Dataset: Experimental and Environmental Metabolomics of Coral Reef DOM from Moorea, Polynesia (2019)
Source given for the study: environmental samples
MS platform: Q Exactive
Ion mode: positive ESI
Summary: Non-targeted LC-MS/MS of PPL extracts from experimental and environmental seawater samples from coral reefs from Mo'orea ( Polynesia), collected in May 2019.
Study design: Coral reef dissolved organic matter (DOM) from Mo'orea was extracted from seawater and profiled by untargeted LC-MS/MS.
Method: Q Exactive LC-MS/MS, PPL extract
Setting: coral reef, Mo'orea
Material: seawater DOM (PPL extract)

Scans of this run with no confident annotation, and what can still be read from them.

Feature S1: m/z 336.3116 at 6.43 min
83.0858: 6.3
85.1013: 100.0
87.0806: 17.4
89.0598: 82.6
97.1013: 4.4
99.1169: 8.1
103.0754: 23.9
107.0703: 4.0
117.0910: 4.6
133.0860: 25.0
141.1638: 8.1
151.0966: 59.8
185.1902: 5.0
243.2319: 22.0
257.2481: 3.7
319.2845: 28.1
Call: [M+NH4]+ of C18H38O4; a weak lead is Triethylene Glycol Monododecyl Ether, CCCCCCCCCCCCOCCOCCOCCO or something close to it. (p = 0.69).
Fragment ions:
  m/z 83.0858 C6H11+
  m/z 85.1013 C6H13+
  m/z 87.0806 C5H11O+
  m/z 97.1013 C7H13+
  m/z 99.1169 C7H15+
  m/z 103.0754 C5H11O2+
  m/z 117.0910 C6H13O2+
  m/z 141.1638 C10H21+
  m/z 151.0966 C6H15O4+
  m/z 243.2319 C15H31O2+ loss of C3H11NO2
  m/z 319.2845 C18H39O4+ loss of NH3

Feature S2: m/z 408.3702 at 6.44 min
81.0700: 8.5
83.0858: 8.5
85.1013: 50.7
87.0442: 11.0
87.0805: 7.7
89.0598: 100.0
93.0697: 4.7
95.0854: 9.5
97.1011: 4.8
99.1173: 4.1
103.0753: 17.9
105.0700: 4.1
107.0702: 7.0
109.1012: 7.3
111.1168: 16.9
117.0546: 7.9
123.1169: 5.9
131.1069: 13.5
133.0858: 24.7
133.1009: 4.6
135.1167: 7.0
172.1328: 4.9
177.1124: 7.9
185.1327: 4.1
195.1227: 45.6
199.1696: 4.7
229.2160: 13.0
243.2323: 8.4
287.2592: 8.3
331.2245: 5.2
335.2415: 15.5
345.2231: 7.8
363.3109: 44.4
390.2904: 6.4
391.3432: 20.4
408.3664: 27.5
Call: Best ion formula, uncertain: C22H50NO5+. (p = 0.62).
Fragment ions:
  m/z 81.0700 C6H9+
  m/z 83.0858 C6H11+
  m/z 85.1013 C6H13+
  m/z 87.0442 C4H7O2+
  m/z 87.0805 C5H11O+
  m/z 93.0697 C7H9+
  m/z 95.0854 C7H11+
  m/z 97.1011 C7H13+
  m/z 99.1173 C7H15+
  m/z 103.0753 C5H11O2+
  m/z 105.0700 C8H9+
  m/z 107.0702 C4H11O3+
  m/z 109.1012 C8H13+
  m/z 111.1168 C8H15+
  m/z 117.0546 C5H9O3+
  m/z 123.1169 C9H15+
  m/z 131.1069 C7H15O2+
  m/z 133.1009 C10H13+
  m/z 135.1167 C10H15+
  m/z 172.1328 C9H18NO2+
  m/z 195.1227 C8H19O5+
  m/z 199.1696 C12H23O2+
  m/z 363.3109 C20H43O5+ loss of C2H7N
  m/z 391.3432 C22H47O5+ loss of NH3
  m/z 408.3664 C22H50NO5+ (precursor)
Chance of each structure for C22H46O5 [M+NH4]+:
  1-[2-[2-[2-(2-ethoxyethoxy)ethoxy]ethoxy]ethoxy]dodecane, CCCCCCCCCCCCOCCOCCOCCOCCOCC (9%)
  2-[2-[2-(2-tetradecoxyethoxy)ethoxy]ethoxy]ethanol, CCCCCCCCCCCCCCOCCOCCOCCOCCO (5%)
  none of these (86%)

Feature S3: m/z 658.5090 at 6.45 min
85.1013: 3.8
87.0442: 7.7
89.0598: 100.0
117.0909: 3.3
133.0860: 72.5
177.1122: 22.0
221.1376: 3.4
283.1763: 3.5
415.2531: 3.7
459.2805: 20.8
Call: Likely formula C33H68O11 ([M+NH4]+, ion C33H72NO11+). (p = 0.78).
Fragment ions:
  m/z 87.0442 C4H7O2+
  m/z 89.0598 C4H9O2+
  m/z 133.0860 C6H13O3+
  m/z 177.1122 C8H17O4+
  m/z 459.2805 C20H43O11+
Chance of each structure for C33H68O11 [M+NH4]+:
  C13-Alcohol-10-ethoxylate, CCCCCCCCCCCCCOCCOCCOCCOCCOCCOCCOCCOCCOCCOCCO (23%)
  CCCCCCCCCCCC(C)OCCOCCOCCOCCOCCOCCOCCOCCOCCOCCO (20%)
  CC(C)CCCCCCCCCCOCCOCCOCCOCCOCCOCCOCCOCCOCCOCCO (5%)
  none of these (52%)

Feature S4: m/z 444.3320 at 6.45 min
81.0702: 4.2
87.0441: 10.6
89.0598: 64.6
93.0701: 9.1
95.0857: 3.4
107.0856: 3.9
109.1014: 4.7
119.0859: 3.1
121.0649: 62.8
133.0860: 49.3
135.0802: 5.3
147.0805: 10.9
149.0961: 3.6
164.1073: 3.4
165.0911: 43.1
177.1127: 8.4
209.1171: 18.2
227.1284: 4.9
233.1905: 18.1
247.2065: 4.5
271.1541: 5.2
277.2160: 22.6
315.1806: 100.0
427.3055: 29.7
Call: [M+NH4]+ of C24H42O6, probably CC(C)(C)CC(C)(C)c1ccc(OCCOCCOCCOCCOCCO)cc1. (p = 0.75).
Fragment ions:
  m/z 81.0702 C6H9+
  m/z 87.0441 C4H7O2+
  m/z 93.0701 C7H9+
  m/z 109.1014 C8H13+
  m/z 121.0649 C8H9O+
  m/z 135.0802 C9H11O+
  m/z 147.0805 C10H11O+
  m/z 165.0911 C10H13O2+
  m/z 209.1171 C12H17O3+
  m/z 227.1284 C12H19O4+
  m/z 233.1905 C16H25O+ from *CCOc1ccc(C(C)(C)CC(C)(C)C)cc1
  m/z 271.1541 C14H23O5+
  m/z 315.1806 C16H27O6+ from *c1ccc(OCCOCCOCCOCCOCCO)cc1
  m/z 427.3055 C24H43O6+ loss of NH3
Chance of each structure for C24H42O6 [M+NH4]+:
  CC(C)(C)CC(C)(C)c1ccc(OCCOCCOCCOCCOCCO)cc1 (75%)
  none of these (25%)

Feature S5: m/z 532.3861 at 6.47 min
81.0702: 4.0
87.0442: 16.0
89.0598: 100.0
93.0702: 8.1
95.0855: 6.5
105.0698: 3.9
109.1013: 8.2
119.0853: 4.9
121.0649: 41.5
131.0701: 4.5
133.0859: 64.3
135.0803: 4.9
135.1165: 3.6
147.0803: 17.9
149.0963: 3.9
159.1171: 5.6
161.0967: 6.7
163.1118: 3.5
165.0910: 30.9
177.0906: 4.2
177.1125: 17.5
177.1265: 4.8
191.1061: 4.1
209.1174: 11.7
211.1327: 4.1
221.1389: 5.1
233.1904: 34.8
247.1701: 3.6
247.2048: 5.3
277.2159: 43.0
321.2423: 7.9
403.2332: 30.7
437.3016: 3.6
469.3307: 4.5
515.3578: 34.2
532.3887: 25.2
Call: [M+NH4]+ of C28H50O8, probably CC(C)(C)CC(C)(C)c1ccc(OCCOCCOCCOCCOCCOCCOCCO)cc1. Likely class: Benzene and substituted derivatives. (p = 0.77).
Fragment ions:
  m/z 81.0702 C6H9+
  m/z 87.0442 C4H7O2+
  m/z 93.0702 C7H9+
  m/z 95.0855 C7H11+
  m/z 109.1013 C8H13+
  m/z 119.0853 C9H11+
  m/z 121.0649 C8H9O+
  m/z 131.0701 C6H11O3+
  m/z 135.0803 C9H11O+
  m/z 147.0803 C10H11O+
  m/z 159.1171 C12H15+
  m/z 161.0967 C11H13O+
  m/z 165.0910 C10H13O2+
  m/z 177.0906 C11H13O2+
  m/z 191.1061 C12H15O2+
  m/z 209.1174 C12H17O3+
  m/z 211.1327 C12H19O3+
  m/z 233.1904 C16H25O+ from *CCOc1ccc(C(C)(C)CC(C)(C)C)cc1
  m/z 247.2048 C17H27O+
  m/z 277.2159 C18H29O2+ from *CCOCCOc1ccc(C(C)(C)CC(C)(C)C)cc1
  m/z 403.2332 C20H35O8+ from *c1ccc(OCCOCCOCCOCCOCCOCCOCCO)cc1
  m/z 515.3578 C28H51O8+ loss of NH3
  m/z 532.3887 C28H54NO8+ (precursor)
Chance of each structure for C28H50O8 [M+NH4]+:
  CC(C)(C)CC(C)(C)c1ccc(OCCOCCOCCOCCOCCOCCOCCO)cc1 (77%)
  none of these (23%)

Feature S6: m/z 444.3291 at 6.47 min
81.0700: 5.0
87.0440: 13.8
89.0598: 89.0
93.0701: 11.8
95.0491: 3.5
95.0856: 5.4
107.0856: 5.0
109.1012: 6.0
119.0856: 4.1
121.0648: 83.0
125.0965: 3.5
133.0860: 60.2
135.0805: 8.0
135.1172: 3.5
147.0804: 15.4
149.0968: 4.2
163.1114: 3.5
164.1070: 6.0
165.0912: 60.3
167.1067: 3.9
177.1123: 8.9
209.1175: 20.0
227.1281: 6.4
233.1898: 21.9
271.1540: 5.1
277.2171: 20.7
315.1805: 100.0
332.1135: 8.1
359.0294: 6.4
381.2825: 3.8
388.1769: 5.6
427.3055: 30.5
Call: [M+NH4]+ of C24H42O6, probably CC(C)(C)CC(C)(C)c1ccc(OCCOCCOCCOCCOCCO)cc1. Likely class: Benzene and substituted derivatives. (p = 0.75).
Fragment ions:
  m/z 81.0700 C6H9+
  m/z 87.0440 C4H7O2+
  m/z 93.0701 C7H9+
  m/z 95.0856 C7H11+
  m/z 107.0856 C8H11+
  m/z 109.1012 C8H13+
  m/z 119.0856 C9H11+
  m/z 121.0648 C8H9O+
  m/z 135.0805 C9H11O+
  m/z 147.0804 C10H11O+
  m/z 149.0968 C10H13O+
  m/z 164.1070 C10H14NO+
  m/z 165.0912 C10H13O2+
  m/z 209.1175 C12H17O3+
  m/z 227.1281 C12H19O4+
  m/z 233.1898 C16H25O+ from *CCOc1ccc(C(C)(C)CC(C)(C)C)cc1
  m/z 271.1540 C14H23O5+
  m/z 315.1805 C16H27O6+ from *c1ccc(OCCOCCOCCOCCOCCO)cc1
  m/z 427.3055 C24H43O6+ loss of NH3
Chance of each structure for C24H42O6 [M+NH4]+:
  CC(C)(C)CC(C)(C)c1ccc(OCCOCCOCCOCCOCCO)cc1 (75%)
  none of these (25%)

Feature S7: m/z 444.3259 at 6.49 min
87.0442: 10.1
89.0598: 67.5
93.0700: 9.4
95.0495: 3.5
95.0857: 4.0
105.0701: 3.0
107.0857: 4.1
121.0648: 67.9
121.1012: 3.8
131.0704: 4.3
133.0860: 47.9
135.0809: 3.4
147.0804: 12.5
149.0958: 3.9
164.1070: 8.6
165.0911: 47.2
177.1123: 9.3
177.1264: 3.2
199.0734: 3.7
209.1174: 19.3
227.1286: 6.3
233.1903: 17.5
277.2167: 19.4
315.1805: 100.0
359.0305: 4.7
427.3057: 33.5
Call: Small ions: 164.1070 C10H14NO+, 133.0860 C6H13O3+, 121.0648 C8H9O+, 93.0700 C7H9+, 89.0598 C4H9O2+, 87.0442 C4H7O2+. Often a marker: 133.0860 (polyethylene glycol unit), 89.0598 (polyethylene glycol unit); isomers are possible.

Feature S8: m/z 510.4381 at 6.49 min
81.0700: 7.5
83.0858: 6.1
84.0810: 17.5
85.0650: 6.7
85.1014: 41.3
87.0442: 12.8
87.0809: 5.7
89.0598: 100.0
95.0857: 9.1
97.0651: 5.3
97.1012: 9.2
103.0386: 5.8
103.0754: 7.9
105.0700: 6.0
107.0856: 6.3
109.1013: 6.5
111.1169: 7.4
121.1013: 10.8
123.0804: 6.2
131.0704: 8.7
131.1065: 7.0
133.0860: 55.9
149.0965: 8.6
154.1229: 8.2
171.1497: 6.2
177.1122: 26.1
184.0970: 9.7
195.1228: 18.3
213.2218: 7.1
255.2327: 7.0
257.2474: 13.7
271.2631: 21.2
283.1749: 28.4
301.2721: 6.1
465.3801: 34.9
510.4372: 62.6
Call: [M+NH4]+ of C27H56O7; a weak lead is CCCCCCCCCCCCCCCOCCOCCOCCOCCOCCOCCO or something close to it. Likely class: Organooxygen compounds. (p = 0.51).
Fragment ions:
  m/z 81.0700 C6H9+
  m/z 83.0858 C6H11+
  m/z 85.0650 C5H9O+
  m/z 85.1014 C6H13+
  m/z 87.0442 C4H7O2+
  m/z 87.0809 C5H11O+
  m/z 95.0857 C7H11+
  m/z 97.0651 C6H9O+
  m/z 97.1012 C7H13+
  m/z 103.0386 C4H7O3+
  m/z 103.0754 C5H11O2+
  m/z 105.0700 C8H9+
  m/z 107.0856 C8H11+
  m/z 109.1013 C8H13+
  m/z 111.1169 C8H15+
  m/z 121.1013 C9H13+
  m/z 123.0804 C8H11O+
  m/z 131.0704 C6H11O3+
  m/z 131.1065 C7H15O2+
  m/z 149.0965 C10H13O+
  m/z 154.1229 C9H16NO+
  m/z 184.0970 C9H14NO3+
  m/z 195.1228 C8H19O5+
  m/z 213.2218 C14H29O+
  m/z 255.2327 C16H31O2+
  m/z 257.2474 C16H33O2+
  m/z 271.2631 C17H35O2+
  m/z 283.1749 C12H27O7+
  m/z 465.3801 C25H53O7+ loss of C2H7N
  m/z 510.4372 C27H60NO7+ (precursor)
Chance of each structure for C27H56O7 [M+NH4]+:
  CCCCCCCCCCCCCCCOCCOCCOCCOCCOCCOCCO (18%)
  CCCCCCCCCCCCOCCOCCOCCOCCOCCOCCOC(C)C (10%)
  none of these (72%)

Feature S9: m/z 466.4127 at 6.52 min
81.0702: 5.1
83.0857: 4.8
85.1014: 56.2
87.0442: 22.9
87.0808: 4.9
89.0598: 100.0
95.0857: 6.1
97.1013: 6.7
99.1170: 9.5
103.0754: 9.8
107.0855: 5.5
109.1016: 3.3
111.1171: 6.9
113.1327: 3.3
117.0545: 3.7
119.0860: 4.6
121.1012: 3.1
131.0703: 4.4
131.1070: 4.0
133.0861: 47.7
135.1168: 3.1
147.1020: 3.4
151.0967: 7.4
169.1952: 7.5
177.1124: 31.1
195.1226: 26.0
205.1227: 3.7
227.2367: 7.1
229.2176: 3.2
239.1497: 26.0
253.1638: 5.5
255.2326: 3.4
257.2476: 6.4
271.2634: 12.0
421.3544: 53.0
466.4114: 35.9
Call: [M+NH4]+ of C25H52O6; a weak lead is CCCCCCCCCCCCCCCOCCOCCOCCOCCOCCO or something close to it. Likely class: Organooxygen compounds. (p = 0.52).
Fragment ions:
  m/z 81.0702 C6H9+
  m/z 83.0857 C6H11+
  m/z 85.1014 C6H13+
  m/z 87.0442 C4H7O2+
  m/z 87.0808 C5H11O+
  m/z 95.0857 C7H11+
  m/z 97.1013 C7H13+
  m/z 99.1170 C7H15+
  m/z 103.0754 C5H11O2+
  m/z 107.0855 C8H11+
  m/z 111.1171 C8H15+
  m/z 119.0860 C9H11+
  m/z 131.0703 C6H11O3+
  m/z 151.0967 C6H15O4+
  m/z 169.1952 C12H25+
  m/z 195.1226 C8H19O5+
  m/z 227.2367 C15H31O+
  m/z 239.1497 C10H23O6+
  m/z 253.1638 C11H25O6+
  m/z 421.3544 C23H49O6+ loss of C2H7N
  m/z 466.4114 C25H56NO6+ (precursor)
Chance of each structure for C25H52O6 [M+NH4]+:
  CCCCCCCCCCCCCCCOCCOCCOCCOCCOCCO (44%)
  none of these (56%)

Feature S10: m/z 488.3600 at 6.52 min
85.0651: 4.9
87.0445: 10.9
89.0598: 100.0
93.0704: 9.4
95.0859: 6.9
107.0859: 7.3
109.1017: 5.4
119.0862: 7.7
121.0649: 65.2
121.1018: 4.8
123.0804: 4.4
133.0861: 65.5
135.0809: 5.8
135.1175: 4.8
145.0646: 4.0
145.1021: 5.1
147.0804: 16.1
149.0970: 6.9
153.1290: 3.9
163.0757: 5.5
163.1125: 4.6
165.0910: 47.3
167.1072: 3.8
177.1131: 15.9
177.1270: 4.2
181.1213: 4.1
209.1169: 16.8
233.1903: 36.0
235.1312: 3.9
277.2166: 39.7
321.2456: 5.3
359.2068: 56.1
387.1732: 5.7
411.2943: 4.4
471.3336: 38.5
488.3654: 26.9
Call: [M+NH4]+ of C26H46O7, probably CC(C)(C)CC(C)(C)c1ccc(OCCOCCOCCOCCOCCOCCO)cc1. (p = 0.76).
Fragment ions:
  m/z 85.0651 C5H9O+
  m/z 87.0445 C4H7O2+
  m/z 93.0704 C7H9+
  m/z 95.0859 C7H11+
  m/z 107.0859 C8H11+
  m/z 109.1017 C8H13+
  m/z 119.0862 C9H11+
  m/z 121.0649 C8H9O+
  m/z 121.1018 C9H13+
  m/z 123.0804 C8H11O+
  m/z 135.0809 C9H11O+
  m/z 135.1175 C10H15+
  m/z 145.0646 C10H9O+
  m/z 145.1021 C11H13+
  m/z 147.0804 C10H11O+
  m/z 149.0970 C10H13O+
  m/z 163.0757 C10H11O2+
  m/z 163.1125 C11H15O+
  m/z 165.0910 C10H13O2+
  m/z 177.1270 C12H17O+
  m/z 209.1169 C12H17O3+
  m/z 233.1903 C16H25O+ from *CCOc1ccc(C(C)(C)CC(C)(C)C)cc1
  m/z 359.2068 C18H31O7+ from *c1ccc(OCCOCCOCCOCCOCCOCCO)cc1
  m/z 471.3336 C26H47O7+ loss of NH3
Chance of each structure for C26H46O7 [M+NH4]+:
  CC(C)(C)CC(C)(C)c1ccc(OCCOCCOCCOCCOCCOCCO)cc1 (76%)
  none of these (24%)

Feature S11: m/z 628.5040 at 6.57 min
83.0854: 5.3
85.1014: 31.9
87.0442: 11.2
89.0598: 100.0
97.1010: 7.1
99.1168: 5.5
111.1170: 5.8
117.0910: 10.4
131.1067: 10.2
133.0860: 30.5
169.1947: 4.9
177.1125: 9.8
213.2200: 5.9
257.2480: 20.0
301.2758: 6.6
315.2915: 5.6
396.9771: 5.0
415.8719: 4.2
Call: [M+NH4]+ of C32H66O10; a weak lead is CCCCCCCCCCCCCCOCCOCCOCCOCCOCCOCCOCCOCCOCCO or something close to it. Likely class: Organooxygen compounds. (p = 0.52).
Fragment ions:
  m/z 83.0854 C6H11+
  m/z 85.1014 C6H13+
  m/z 87.0442 C4H7O2+
  m/z 89.0598 C4H9O2+
  m/z 97.1010 C7H13+
  m/z 99.1168 C7H15+
  m/z 111.1170 C8H15+
  m/z 117.0910 C6H13O2+
  m/z 131.1067 C7H15O2+
  m/z 133.0860 C6H13O3+
  m/z 169.1947 C12H25+
  m/z 177.1125 C8H17O4+
  m/z 257.2480 C16H33O2+

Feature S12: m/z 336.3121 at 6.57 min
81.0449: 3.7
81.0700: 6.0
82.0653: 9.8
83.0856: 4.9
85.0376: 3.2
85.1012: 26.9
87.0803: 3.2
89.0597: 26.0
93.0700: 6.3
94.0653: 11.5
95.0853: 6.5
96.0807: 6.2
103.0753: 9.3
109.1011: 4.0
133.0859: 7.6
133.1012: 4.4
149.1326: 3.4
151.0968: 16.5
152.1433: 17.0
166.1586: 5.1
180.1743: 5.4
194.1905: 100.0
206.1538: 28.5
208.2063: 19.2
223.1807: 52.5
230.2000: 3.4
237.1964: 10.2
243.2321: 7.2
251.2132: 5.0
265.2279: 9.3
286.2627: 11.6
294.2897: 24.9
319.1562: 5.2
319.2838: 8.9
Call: Best ion formula, uncertain: C18H42NO4+. This scan alone may not settle the call. Some main peaks are unassigned, so the spectrum may be mixed.

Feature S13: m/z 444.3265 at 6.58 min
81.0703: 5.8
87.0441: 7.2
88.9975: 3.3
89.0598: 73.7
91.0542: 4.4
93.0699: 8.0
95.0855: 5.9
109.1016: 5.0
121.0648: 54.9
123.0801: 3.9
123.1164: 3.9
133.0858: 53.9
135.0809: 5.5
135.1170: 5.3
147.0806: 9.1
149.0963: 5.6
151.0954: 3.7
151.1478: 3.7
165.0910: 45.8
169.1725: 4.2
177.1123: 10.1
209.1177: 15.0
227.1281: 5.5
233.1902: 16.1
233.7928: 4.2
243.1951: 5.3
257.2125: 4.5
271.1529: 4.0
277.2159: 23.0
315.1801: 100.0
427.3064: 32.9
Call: Small ions: 149.0963 C10H13O+, 135.1170 C10H15+, 135.0809 C9H11O+, 121.0648 C8H9O+, 109.1016 C8H13+, 95.0855 C7H11+, 93.0699 C7H9+, 89.0598 C4H9O2+, 87.0441 C4H7O2+, 81.0703 C6H9+. Often a marker: 89.0598 (polyethylene glycol unit); isomers are possible.

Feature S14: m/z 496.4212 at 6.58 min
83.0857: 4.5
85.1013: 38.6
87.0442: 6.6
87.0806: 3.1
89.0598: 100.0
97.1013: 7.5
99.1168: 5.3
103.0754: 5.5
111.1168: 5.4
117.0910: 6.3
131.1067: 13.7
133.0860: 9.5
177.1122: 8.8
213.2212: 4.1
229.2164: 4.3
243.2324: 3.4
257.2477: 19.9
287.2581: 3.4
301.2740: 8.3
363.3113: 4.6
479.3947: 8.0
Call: [M+NH4]+ of C26H54O7; a weak lead is 3,6,9,12,15,18-Hexaoxadotriacontan-1-ol, CCCCCCCCCCCCCCOCCOCCOCCOCCOCCOCCO or something close to it. (p = 0.53).
Fragment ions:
  m/z 83.0857 C6H11+
  m/z 85.1013 C6H13+
  m/z 87.0442 C4H7O2+
  m/z 97.1013 C7H13+
  m/z 99.1168 C7H15+
  m/z 103.0754 C5H11O2+
  m/z 111.1168 C8H15+
  m/z 117.0910 C6H13O2+
  m/z 131.1067 C7H15O2+
  m/z 213.2212 C14H29O+
  m/z 229.2164 C14H29O2+
  m/z 257.2477 C16H33O2+
  m/z 363.3113 C20H43O5+
  m/z 479.3947 C26H55O7+ loss of NH3
Chance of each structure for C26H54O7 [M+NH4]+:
  3,6,9,12,15,18-Hexaoxadotriacontan-1-ol, CCCCCCCCCCCCCCOCCOCCOCCOCCOCCOCCO (29%)
  CCCCCCCCCCCCOCCOCCOCCOCCOCC(C)OCC(C)O (in silico) (4%)
  none of these (67%)

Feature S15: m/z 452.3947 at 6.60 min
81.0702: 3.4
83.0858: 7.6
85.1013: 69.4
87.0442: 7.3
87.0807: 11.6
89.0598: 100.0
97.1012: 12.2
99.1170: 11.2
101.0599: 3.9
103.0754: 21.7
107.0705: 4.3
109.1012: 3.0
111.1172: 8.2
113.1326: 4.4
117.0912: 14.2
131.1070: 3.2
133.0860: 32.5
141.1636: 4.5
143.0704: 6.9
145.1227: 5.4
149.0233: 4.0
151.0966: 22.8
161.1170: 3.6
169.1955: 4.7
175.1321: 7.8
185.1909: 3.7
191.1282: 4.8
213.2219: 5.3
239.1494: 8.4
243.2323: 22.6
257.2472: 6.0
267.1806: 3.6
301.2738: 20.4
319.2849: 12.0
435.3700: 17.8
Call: [M+NH4]+ of C24H50O6; a weak lead is CCCCCCCCCCCCCCOCCOCCOCCOCCOCCO or something close to it. (p = 0.52).
Fragment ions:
  m/z 83.0858 C6H11+
  m/z 85.1013 C6H13+
  m/z 87.0442 C4H7O2+
  m/z 87.0807 C5H11O+
  m/z 97.1012 C7H13+
  m/z 99.1170 C7H15+
  m/z 103.0754 C5H11O2+
  m/z 107.0705 C4H11O3+
  m/z 111.1172 C8H15+
  m/z 113.1326 C8H17+
  m/z 117.0912 C6H13O2+
  m/z 141.1636 C10H21+
  m/z 143.0704 C7H11O3+
  m/z 145.1227 C8H17O2+
  m/z 151.0966 C6H15O4+
  m/z 169.1955 C12H25+
  m/z 175.1321 C9H19O3+
  m/z 191.1282 C9H19O4+
  m/z 213.2219 C14H29O+
  m/z 239.1494 C10H23O6+
  m/z 243.2323 C15H31O2+
  m/z 319.2849 C18H39O4+
  m/z 435.3700 C24H51O6+ loss of NH3

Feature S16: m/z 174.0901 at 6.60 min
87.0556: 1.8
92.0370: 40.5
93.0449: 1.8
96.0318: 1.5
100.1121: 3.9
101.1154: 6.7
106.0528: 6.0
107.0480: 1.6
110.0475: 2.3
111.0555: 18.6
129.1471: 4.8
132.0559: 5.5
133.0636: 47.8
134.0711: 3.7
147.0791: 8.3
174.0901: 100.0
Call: Losses from the precursor: HCN to 147.0791. Small ions: 134.0711 C7H8N3+, 100.1121 C6H14N+.
